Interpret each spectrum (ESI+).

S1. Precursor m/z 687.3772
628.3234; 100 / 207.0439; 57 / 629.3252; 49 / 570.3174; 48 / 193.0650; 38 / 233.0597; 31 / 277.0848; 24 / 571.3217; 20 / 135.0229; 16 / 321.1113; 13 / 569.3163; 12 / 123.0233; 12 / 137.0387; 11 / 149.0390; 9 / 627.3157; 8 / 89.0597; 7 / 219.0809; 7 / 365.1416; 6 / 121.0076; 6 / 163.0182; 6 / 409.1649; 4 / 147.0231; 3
Ion formula probably C29H60NaO16+. Another ion of the same compound would help confirm this. Retention time: 3.2 min.

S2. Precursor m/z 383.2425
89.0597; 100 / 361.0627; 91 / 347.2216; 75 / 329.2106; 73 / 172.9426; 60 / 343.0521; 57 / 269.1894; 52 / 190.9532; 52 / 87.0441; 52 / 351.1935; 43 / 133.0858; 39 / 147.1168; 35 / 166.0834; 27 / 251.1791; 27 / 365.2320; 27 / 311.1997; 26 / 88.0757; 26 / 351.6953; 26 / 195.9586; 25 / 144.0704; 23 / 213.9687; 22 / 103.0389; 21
Ion formula probably C21H35O6+. Estimated probability 0.80. Retention time: 3.2 min.
Peaks:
  87.0441 C4H7O2+
  103.0389 C4H7O3+
  147.1168 C11H15+
  251.1791 C19H23+
  269.1894 C19H25O+
  311.1997 C21H27O2+ loss of H8O4
  329.2106 C21H29O3+ loss of 3 H2O
  347.2216 C21H31O4+ loss of 2 H2O
  365.2320 C21H33O5+ loss of H2O
Possible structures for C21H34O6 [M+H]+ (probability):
  Sarcostin, CC(O)C1(O)CCC2(O)C3(O)CC=C4CC(O)CCC4(C)C3CC(O)C12C, p=14%
  COC(=O)C1(C)CCCC2(C)C1C(O)C(O)C13CC(CCC21)C(O)(CO)C3, p=6%
  CC12CCC(O)CC1(O)C(O)CC1C3CCC4C(O)(CO)OCC34CCC12, p=4%
  CC12CCC(O)CC1C(O)CC1C2C(=O)CC2(C)C1CCC2(O)C(O)CO, p=4%
  something else, p=72%

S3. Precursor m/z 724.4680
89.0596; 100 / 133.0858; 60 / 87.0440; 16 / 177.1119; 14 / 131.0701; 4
Ion formula probably C32H70NO16+. Estimated probability 0.59. Retention time: 3.2 min.
Peaks:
  87.0440 C4H7O2+
  89.0596 C4H9O2+
  131.0701 C6H11O3+
  177.1119 C8H17O4+
Possible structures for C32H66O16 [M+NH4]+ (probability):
  OCCOCCOCCOCCOCCOCCOCCOCCCCOCCOCCOCCOCCOCCOCCOCCO (in silico), p=11%
  CCOCCOCCOCCOCCOCCOCCOCCOCCOCCOCCOCCOCCOCCOCCOCCO, p=4%
  something else, p=85%

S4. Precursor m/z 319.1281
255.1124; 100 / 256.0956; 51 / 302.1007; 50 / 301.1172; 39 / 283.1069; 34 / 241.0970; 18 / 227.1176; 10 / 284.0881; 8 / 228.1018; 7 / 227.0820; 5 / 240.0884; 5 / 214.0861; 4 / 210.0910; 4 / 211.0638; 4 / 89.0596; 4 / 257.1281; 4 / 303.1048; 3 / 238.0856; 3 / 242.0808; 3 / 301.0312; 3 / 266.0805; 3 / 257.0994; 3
C16H19N2O5+; most likely C16H18N2O5 as [M+H]+. No structure assigned. Estimated probability 0.89. Retention time: 3.3 min.
Peaks:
  210.0910 C14H12NO+
  214.0861 C13H12NO2+
  227.0820 C13H11N2O2+ loss of C3H8O3
  227.1176 C14H15N2O+ loss of C2H4O4
  228.1018 C14H14NO2+ loss of C2H5NO3
  241.0970 C14H13N2O2+ loss of C2H6O3
  255.1124 C15H15N2O2+ loss of CH2O2 + H2O
  256.0956 C15H14NO3+ loss of CH5NO2
  283.1069 C16H15N2O3+ loss of 2 H2O
  301.1172 C16H17N2O4+ loss of H2O
Possible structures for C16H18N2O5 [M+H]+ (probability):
  C=CC1=C(C)C(=O)NC1=CC1(O)NC(=O)C(CCC(=O)O)=C1C, p=16%
  C=CC1=C(C)C(=O)NC1(O)C=C1NC(=O)C(CCC(=O)O)=C1C, p=15%
  C=CC1=C(C)C(O)(C=C2NC(=O)C(CCC(=O)O)=C2C)NC1=O, p=12%
  C=CC1=C(C)C(=CC2(O)NC(=O)C(CCC(=O)O)=C2C)NC1=O, p=12%
  something else, p=45%

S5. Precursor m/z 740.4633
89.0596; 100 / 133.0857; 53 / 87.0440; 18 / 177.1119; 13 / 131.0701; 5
Likely HO-PEG16-OH, OCCOCCOCCOCCOCCOCCOCCOCCOCCOCCOCCOCCOCCOCCOCCOCCO (C32H66O17, [M+NH4]+). Class: Organooxygen compounds. Estimated probability 0.84. Retention time: 3.3 min.
Peaks:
  87.0440 C4H7O2+
  89.0596 C4H9O2+
  131.0701 C6H11O3+
  177.1119 C8H17O4+
Possible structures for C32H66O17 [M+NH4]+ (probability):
  HO-PEG16-OH, OCCOCCOCCOCCOCCOCCOCCOCCOCCOCCOCCOCCOCCOCCOCCOCCO, p=84%
  something else, p=16%

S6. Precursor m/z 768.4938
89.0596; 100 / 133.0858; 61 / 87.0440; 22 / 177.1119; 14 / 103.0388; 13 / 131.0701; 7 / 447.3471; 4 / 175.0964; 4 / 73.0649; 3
C34H74NO17+; most likely C34H70O17 as [M+NH4]+. No structure assigned. Estimated probability 0.82. Retention time: 3.3 min.
Peaks:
  87.0440 C4H7O2+
  89.0596 C4H9O2+
  103.0388 C4H7O3+
  131.0701 C6H11O3+
  177.1119 C8H17O4+
Possible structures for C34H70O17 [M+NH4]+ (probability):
  CCOCCOCCOCCOCCOCCOCCOCCOCCOCCOCCOCCOCCOCCOCCOCCOCCO (in silico), p=14%
  something else, p=86%

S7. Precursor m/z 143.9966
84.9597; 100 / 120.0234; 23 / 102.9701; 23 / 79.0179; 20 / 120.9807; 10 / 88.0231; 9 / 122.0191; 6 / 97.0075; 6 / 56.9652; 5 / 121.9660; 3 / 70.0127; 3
Reads as inorganic or metal-containing ion. Estimated probability 0.80. Retention time: 3.3 min.

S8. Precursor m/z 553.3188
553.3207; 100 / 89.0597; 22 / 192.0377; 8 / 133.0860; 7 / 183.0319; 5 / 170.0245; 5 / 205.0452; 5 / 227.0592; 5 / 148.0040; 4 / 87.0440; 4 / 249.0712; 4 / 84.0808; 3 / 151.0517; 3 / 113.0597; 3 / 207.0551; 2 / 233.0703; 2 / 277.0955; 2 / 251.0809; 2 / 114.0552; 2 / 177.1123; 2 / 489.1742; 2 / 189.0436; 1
By mass alone: 114.0552 C5H8NO2+, 113.0597 C6H9O2+, 89.0597 C4H9O2+, 87.0440 C4H7O2+, 84.0808 C5H10N+. Often a marker: 89.0597 (polyethylene glycol unit); isomers are possible. No confident formula. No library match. Retention time: 3.3 min.

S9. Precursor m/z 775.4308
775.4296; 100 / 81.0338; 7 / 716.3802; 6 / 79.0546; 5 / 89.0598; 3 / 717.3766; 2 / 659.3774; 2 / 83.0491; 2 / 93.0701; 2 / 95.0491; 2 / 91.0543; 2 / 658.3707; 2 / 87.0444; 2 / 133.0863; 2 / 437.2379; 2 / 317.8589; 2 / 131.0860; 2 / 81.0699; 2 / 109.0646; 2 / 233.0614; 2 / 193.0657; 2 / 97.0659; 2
By mass alone: 131.0860 C10H11+, 109.0646 C7H9O+, 95.0491 C6H7O+, 93.0701 C7H9+, 91.0543 C7H7+, 89.0598 C4H9O2+, 87.0444 C4H7O2+, 83.0491 C5H7O+, 81.0699 C6H9+, 81.0338 C5H5O+, 79.0546 C6H7+. Often a marker: 91.0543 (benzyl or tropylium), 89.0598 (polyethylene glycol unit); isomers are possible. No confident formula. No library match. Retention time: 3.3 min.

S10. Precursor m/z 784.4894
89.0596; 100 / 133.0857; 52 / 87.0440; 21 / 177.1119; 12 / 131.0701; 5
Likely HO-PEG17-OH, OCCOCCOCCOCCOCCOCCOCCOCCOCCOCCOCCOCCOCCOCCOCCOCCOCCO (C34H70O18, [M+NH4]+). Estimated probability 0.87. Retention time: 3.3 min.
Peaks:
  87.0440 C4H7O2+
  89.0596 C4H9O2+
  131.0701 C6H11O3+
  177.1119 C8H17O4+
Possible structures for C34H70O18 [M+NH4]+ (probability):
  HO-PEG17-OH, OCCOCCOCCOCCOCCOCCOCCOCCOCCOCCOCCOCCOCCOCCOCCOCCOCCO, p=87%
  something else, p=13%

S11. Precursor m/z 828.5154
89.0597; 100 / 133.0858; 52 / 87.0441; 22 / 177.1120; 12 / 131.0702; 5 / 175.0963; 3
Likely OCCOCCOCCOCCOCCOCCOCCOCCOCCOCCOCCOCCOCCOCCOCCOCCOCCOCCO (C36H74O19, [M+NH4]+). Class: Organooxygen compounds. Estimated probability 0.70. Retention time: 3.4 min.
Peaks:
  87.0441 C4H7O2+
  89.0597 C4H9O2+
  131.0702 C6H11O3+
  177.1120 C8H17O4+
Possible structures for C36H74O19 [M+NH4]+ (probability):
  OCCOCCOCCOCCOCCOCCOCCOCCOCCOCCOCCOCCOCCOCCOCCOCCOCCOCCO, p=70%
  something else, p=30%

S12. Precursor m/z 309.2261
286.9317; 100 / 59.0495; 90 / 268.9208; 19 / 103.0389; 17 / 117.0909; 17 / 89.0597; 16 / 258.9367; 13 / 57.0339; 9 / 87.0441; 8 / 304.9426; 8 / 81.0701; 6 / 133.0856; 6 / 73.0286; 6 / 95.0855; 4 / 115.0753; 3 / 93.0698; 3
Ion formula probably C15H33O6+. Estimated probability 0.59. Retention time: 3.4 min.
Peaks:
  57.0339 C3H5O+
  59.0495 C3H7O+
  73.0286 C3H5O2+
  81.0701 C6H9+
  87.0441 C4H7O2+
  89.0597 C4H9O2+
  103.0389 C4H7O3+
  117.0909 C6H13O2+
Possible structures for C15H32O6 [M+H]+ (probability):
  PPG (5), CC(O)COC(C)COC(C)COC(C)COC(C)CO, p=30%
  CC(O)COC(C)COCC(C)OCC(C)OCC(C)O, p=6%
  something else, p=64%

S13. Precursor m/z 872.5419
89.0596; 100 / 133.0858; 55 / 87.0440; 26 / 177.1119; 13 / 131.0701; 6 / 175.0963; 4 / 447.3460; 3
Likely OCCOCCOCCOCCOCCOCCOCCOCCOCCOCCOCCOCCOCCOCCOCCOCCOCCOCCOCCO (C38H78O20, [M+NH4]+). Estimated probability 0.73. Retention time: 3.5 min.
Peaks:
  87.0440 C4H7O2+
  89.0596 C4H9O2+
  131.0701 C6H11O3+
  177.1119 C8H17O4+
Possible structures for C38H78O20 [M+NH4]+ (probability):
  OCCOCCOCCOCCOCCOCCOCCOCCOCCOCCOCCOCCOCCOCCOCCOCCOCCOCCOCCO, p=73%
  something else, p=27%

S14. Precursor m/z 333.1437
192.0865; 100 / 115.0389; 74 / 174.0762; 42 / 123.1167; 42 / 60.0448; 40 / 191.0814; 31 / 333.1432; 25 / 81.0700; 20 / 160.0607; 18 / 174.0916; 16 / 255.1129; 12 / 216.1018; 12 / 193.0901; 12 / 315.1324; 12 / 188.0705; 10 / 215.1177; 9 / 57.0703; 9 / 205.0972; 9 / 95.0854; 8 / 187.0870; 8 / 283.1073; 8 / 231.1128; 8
C17H21N2O5+; most likely C17H20N2O5 as [M+H]+. No structure assigned. This scan alone may not settle the call. Estimated probability 0.89. Retention time: 3.5 min.
Peaks:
  57.0703 C4H9+
  60.0448 C2H6NO+
  81.0700 C6H9+
  95.0854 C7H11+
  115.0389 C5H7O3+
  123.1167 C9H15+
  160.0607 C6H10NO4+
  174.0762 C7H12NO4+
  174.0916 C11H12NO+
  187.0870 C11H11N2O+
  188.0705 C11H10NO2+
  191.0814 C10H11N2O2+
  192.0865 C7H14NO5+
  205.0972 C11H13N2O2+
  215.1177 C13H15N2O+
  216.1018 C13H14NO2+
  231.1128 C13H15N2O2+
  255.1129 C15H15N2O2+ loss of C2H6O3
  283.1073 C16H15N2O3+ loss of CH6O2
  315.1324 C17H19N2O4+ loss of H2O
  333.1432 C17H21N2O5+ (precursor)

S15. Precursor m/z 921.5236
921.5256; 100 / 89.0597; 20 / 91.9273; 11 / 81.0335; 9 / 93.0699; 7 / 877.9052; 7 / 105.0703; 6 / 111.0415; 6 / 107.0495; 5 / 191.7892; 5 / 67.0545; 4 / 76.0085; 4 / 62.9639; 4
[M+Na]+ of C40H82O21; best candidate, uncertain: OCCOCCOCCOCCOCCOCCOCCOCCOCCOCCOCCOCCOCCOCCOCCOCCOCCOCCOCCOCCO. This scan alone may not settle the call. Estimated probability 0.60. Retention time: 3.5 min.
Peaks:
  67.0545 C5H7+
  81.0335 C5H5O+
  89.0597 C4H9O2+
  93.0699 C7H9+
  105.0703 C8H9+
  107.0495 C7H7O+
  111.0415 C4H8NaO2+
  921.5256 C40H82NaO21+ (precursor)
Possible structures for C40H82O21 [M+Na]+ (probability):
  OCCOCCOCCOCCOCCOCCOCCOCCOCCOCCOCCOCCOCCOCCOCCOCCOCCOCCOCCOCCO, p=60%
  something else, p=40%

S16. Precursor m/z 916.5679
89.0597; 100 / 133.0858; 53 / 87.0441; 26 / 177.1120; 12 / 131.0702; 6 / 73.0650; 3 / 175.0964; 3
Likely OCCOCCOCCOCCOCCOCCOCCOCCOCCOCCOCCOCCOCCOCCOCCOCCOCCOCCOCCOCCO (C40H82O21, [M+NH4]+). Class: Organooxygen compounds. Estimated probability 0.77. Retention time: 3.5 min.
Peaks:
  87.0441 C4H7O2+
  89.0597 C4H9O2+
  131.0702 C6H11O3+
  177.1120 C8H17O4+
Possible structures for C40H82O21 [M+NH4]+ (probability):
  OCCOCCOCCOCCOCCOCCOCCOCCOCCOCCOCCOCCOCCOCCOCCOCCOCCOCCOCCOCCO, p=77%
  something else, p=23%

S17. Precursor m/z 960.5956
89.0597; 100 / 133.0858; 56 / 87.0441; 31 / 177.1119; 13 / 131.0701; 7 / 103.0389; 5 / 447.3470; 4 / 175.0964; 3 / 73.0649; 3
Likely OCCOCCOCCOCCOCCOCCOCCOCCOCCOCCOCCOCCOCCOCCOCCOCCOCCOCCOCCOCCOCCO (C42H86O22, [M+NH4]+). Estimated probability 0.77. Retention time: 3.6 min.
Peaks:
  87.0441 C4H7O2+
  89.0597 C4H9O2+
  103.0389 C4H7O3+
  131.0701 C6H11O3+
  177.1119 C8H17O4+
  447.3470 C28H47O4+
Possible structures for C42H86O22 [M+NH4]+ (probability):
  OCCOCCOCCOCCOCCOCCOCCOCCOCCOCCOCCOCCOCCOCCOCCOCCOCCOCCOCCOCCOCCO, p=77%
  something else, p=23%

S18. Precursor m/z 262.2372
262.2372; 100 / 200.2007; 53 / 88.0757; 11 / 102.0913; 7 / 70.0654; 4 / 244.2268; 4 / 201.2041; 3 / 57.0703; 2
Likely 2-[2-(2-hydroxyethoxy)ethyl-octylamino]ethanol, CCCCCCCCN(CCO)CCOCCO (C14H31NO3, [M+H]+). Estimated probability 0.70. Retention time: 3.6 min.
Peaks:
  70.0654 C4H8N+
  88.0757 C4H10NO+
  102.0913 C5H12NO+
  200.2007 C12H26NO+ loss of C2H6O2
  244.2268 C14H30NO2+ loss of H2O
  262.2372 C14H32NO3+ (precursor)
Possible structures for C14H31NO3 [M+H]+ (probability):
  2-[2-(2-hydroxyethoxy)ethyl-octylamino]ethanol, CCCCCCCCN(CCO)CCOCCO, p=70%
  something else, p=30%

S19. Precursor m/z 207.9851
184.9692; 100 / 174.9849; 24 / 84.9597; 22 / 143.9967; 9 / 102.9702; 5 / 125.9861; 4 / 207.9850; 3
Reads as inorganic or metal-containing ion. Estimated probability 0.80. Retention time: 3.7 min.

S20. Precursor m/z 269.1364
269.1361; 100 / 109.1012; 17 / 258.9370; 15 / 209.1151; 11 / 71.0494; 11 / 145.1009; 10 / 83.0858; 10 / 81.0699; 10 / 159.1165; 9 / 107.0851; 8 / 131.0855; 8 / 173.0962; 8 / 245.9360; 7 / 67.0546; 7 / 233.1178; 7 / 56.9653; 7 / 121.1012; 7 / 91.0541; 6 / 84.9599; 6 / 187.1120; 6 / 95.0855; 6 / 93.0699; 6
Losses from the precursor: C2H4O2 to 209.1151. By mass alone: 159.1165 C12H15+, 145.1009 C11H13+, 131.0855 C10H11+, 121.1012 C9H13+, 109.1012 C8H13+, 107.0851 C8H11+, 95.0855 C7H11+, 93.0699 C7H9+, 91.0541 C7H7+, 83.0858 C6H11+, 81.0699 C6H9+, 71.0494 C4H7O+, 67.0546 C5H7+. Often a marker: 91.0541 (benzyl or tropylium); isomers are possible. No confident formula. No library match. Retention time: 3.7 min.

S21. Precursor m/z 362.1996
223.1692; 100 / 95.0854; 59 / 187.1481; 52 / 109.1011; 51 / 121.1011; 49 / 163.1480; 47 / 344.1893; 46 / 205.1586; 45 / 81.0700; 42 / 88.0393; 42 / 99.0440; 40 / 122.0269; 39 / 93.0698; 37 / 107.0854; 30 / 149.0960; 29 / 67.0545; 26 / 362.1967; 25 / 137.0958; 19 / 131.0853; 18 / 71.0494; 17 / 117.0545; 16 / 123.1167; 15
C17H32NO5S+; most likely C17H31NO5S as [M+H]+. No structure assigned. Estimated probability 0.75. Retention time: 3.8 min.
Peaks:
  67.0545 C5H7+
  71.0494 C4H7O+
  81.0700 C6H9+
  88.0393 C3H6NO2+
  93.0698 C7H9+
  95.0854 C7H11+
  99.0440 C5H7O2+
  107.0854 C8H11+
  109.1011 C8H13+
  117.0545 C5H9O3+
  121.1011 C9H13+
  122.0269 C3H8NO2S+
  123.1167 C9H15+
  131.0853 C10H11+
  137.0958 C9H13O+
  149.0960 C10H13O+
  163.1480 C12H19+
  187.1481 C14H19+
  205.1586 C14H21O+
  223.1692 C14H23O2+
  344.1893 C17H30NO4S+ loss of H2O
  362.1967 C17H32NO5S+ (precursor)

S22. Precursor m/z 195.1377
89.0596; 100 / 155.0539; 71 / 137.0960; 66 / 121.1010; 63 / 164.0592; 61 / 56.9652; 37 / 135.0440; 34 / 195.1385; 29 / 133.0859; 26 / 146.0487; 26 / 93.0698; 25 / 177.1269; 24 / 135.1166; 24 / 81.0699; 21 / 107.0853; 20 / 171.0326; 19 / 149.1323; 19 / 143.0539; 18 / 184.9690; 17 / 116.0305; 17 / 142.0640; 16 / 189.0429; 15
Ion formula C12H19O2+; adduct and structure open. Retention time: 3.9 min.

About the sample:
Organism: Homo sapiens
MS platform: Q Exactive
Study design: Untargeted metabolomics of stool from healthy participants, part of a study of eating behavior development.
Method: C18 RP-UHPLC, Q Exactive, positive mode
Material: stool
Extract: ethanol-water (9:1)
Clinical group: healthy
Study: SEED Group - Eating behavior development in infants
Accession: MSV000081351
